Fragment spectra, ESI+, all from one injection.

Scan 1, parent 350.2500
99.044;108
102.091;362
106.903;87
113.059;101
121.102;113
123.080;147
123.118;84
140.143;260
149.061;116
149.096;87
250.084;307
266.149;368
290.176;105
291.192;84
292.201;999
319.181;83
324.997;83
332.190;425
By mass alone: 149.096 C10H13O+, 140.143 C9H18N+, 121.102 C9H13+. tR 5.6 min.

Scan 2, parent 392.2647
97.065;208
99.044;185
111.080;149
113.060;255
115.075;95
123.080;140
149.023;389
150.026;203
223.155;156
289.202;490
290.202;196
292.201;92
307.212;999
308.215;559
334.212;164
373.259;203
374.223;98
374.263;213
By mass alone: 113.060 C6H9O2+. tR 5.5 min.

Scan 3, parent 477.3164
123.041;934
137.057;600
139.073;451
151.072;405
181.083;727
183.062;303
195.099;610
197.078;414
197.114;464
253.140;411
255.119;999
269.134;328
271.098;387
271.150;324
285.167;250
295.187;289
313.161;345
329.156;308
Unknown. tR 5.0 min.

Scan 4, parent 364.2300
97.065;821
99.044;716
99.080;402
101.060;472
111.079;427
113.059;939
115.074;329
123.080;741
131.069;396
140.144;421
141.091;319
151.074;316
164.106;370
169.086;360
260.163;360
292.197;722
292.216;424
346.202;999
By mass alone: 140.144 C9H18N+, 101.060 C5H9O2+, 97.065 C6H9O+. tR 5.0 min.

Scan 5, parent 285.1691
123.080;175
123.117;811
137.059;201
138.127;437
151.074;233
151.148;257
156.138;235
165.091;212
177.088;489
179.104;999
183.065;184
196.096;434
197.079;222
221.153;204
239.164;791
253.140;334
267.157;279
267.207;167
Precursor loses CH2O2 to 239.164, CH2O2 + H2O to 221.153, C6H10O5 to 123.117. Ion formula probably C15H25O5+. A better scan would help confirm this. tR 4.7 min.

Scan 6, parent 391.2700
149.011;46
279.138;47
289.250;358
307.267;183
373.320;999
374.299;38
Ion formula C21H35N4O3+; adduct and structure open. A better scan would help confirm this. Some main peaks are unassigned, so the spectrum may be mixed. tR 5.8 min.

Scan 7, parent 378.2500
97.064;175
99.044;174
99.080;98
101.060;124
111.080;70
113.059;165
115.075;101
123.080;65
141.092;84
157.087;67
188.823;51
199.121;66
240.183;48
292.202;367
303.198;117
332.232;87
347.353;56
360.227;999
By mass alone: 157.087 C8H13O3+, 123.080 C8H11O+, 115.075 C6H11O2+, 101.060 C5H9O2+. tR 5.4 min.

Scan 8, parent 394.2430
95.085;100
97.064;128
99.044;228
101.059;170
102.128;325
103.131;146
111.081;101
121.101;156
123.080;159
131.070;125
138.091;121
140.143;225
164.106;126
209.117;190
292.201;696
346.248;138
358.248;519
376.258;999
By mass alone: 140.143 C9H18N+, 138.091 C8H12NO+, 121.101 C9H13+, 111.081 C7H11O+, 102.128 C6H16N+. tR 5.1 min.

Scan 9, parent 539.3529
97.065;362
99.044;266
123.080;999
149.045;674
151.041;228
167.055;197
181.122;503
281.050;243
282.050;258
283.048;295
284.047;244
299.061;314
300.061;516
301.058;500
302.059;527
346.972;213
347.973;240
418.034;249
Unknown. tR 4.6 min.

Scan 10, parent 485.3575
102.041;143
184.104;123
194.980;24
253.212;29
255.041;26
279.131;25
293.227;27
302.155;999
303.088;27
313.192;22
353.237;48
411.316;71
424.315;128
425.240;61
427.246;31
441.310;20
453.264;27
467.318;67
Ion formula C26H49N2O6+; adduct and structure open. A better scan would help confirm this. Some main peaks are unassigned, so the spectrum may be mixed. tR 5.4 min.

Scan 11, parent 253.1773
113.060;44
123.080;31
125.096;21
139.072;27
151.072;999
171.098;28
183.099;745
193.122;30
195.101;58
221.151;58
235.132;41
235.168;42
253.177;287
Tentative formulas, best first: C13H26NaO3+ (75% of fragment height). tR 5.0 min.

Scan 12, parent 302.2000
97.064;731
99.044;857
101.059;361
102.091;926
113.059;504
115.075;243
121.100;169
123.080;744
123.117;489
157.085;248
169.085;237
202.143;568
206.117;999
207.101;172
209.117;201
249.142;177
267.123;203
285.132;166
By mass alone: 123.117 C9H15+, 121.100 C9H13+. tR 4.7 min.

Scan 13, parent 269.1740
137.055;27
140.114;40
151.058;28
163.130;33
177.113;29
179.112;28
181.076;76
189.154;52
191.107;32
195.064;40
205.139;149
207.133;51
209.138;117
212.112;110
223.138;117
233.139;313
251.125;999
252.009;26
Ion formula C15H25O4+; adduct and structure open. A better scan would help confirm this. Some main peaks are unassigned, so the spectrum may be mixed. tR 4.6 min.

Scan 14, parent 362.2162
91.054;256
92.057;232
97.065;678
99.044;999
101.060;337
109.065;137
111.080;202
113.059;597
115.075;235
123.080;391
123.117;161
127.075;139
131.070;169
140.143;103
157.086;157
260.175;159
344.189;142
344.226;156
C17H32NO7+; most likely C17H28O7 as [M+NH4]+. No structure assigned. tR 5.5 min.

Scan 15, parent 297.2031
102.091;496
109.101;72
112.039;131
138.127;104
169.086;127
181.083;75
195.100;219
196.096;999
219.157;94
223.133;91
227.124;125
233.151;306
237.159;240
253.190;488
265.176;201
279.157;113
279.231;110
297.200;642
By mass alone: 138.127 C9H16N+. tR 5.8 min.

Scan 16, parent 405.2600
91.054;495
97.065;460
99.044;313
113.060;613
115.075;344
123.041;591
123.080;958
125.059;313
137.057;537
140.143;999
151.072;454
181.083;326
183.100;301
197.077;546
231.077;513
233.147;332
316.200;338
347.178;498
By mass alone: 140.143 C9H18N+, 123.080 C8H11O+, 91.054 C7H7+. tR 5.2 min.

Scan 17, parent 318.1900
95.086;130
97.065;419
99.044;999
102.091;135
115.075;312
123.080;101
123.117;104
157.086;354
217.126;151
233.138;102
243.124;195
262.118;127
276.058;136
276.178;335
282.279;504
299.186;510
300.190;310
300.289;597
By mass alone: 123.117 C9H15+, 95.086 C7H11+. tR 5.7 min.

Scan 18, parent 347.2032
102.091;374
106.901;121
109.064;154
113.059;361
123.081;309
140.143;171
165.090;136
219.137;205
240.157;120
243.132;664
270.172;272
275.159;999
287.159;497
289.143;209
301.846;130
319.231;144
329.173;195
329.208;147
By mass alone: 140.143 C9H18N+, 123.081 C8H11O+, 102.091 C5H12NO+. tR 4.8 min.

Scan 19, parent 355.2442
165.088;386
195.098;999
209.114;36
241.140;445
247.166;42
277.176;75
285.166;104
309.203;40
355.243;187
No confident match or formula. tR 4.7 min.

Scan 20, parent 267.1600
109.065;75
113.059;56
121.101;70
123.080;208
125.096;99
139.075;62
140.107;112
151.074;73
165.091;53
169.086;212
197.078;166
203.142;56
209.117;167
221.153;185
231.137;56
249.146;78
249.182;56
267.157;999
C15H23O4+; most likely C15H22O4 as [M+H]+. No structure assigned. tR 5.1 min.

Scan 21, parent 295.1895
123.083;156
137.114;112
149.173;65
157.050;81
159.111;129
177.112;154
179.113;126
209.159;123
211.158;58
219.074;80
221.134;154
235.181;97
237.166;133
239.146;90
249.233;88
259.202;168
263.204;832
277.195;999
Ion formula probably C17H27O4+. A better scan would help confirm this. Some main peaks are unassigned, so the spectrum may be mixed. tR 5.7 min.

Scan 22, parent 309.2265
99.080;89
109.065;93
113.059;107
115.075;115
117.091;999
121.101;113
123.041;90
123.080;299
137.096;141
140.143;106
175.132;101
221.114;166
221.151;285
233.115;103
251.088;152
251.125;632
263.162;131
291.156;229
[M+H]+ of C15H32O6; a weak lead is PPG (5), CC(O)COC(C)COC(C)COC(C)COC(C)CO or something close to it. tR 4.7 min.
Ranked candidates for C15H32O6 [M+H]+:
  PPG (5), CC(O)COC(C)COC(C)COC(C)COC(C)CO: 0.24
  1,2,3-Tris((1-ethoxy)ethoxy)propane, CCOC(C)OCC(COC(C)OCC)OC(C)OCC: 0.08
  something else: 0.68

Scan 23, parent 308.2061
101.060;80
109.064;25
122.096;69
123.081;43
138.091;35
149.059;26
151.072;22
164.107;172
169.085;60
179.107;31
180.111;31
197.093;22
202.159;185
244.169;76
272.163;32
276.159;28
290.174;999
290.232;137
By mass alone: 101.060 C5H9O2+. tR 5.5 min.

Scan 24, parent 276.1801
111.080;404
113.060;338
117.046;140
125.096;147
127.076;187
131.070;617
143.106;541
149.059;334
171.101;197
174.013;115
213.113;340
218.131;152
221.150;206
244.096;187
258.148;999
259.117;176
Ion formula probably C13H26NO5+. tR 4.9 min.

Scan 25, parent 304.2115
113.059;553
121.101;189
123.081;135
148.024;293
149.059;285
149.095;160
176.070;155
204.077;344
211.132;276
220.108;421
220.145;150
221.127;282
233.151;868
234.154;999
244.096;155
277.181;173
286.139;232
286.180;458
Unassigned. tR 5.7 min.

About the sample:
Organism: Homo sapiens
Acquired on: LTQ Orbitrap Velos
Preparation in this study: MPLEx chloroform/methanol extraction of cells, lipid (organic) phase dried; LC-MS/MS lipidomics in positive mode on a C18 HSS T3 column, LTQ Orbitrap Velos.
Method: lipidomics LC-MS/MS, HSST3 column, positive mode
Time: 48 h
Material: primary lung fibroblasts
Treatment: icMERS-CoV infection
Project: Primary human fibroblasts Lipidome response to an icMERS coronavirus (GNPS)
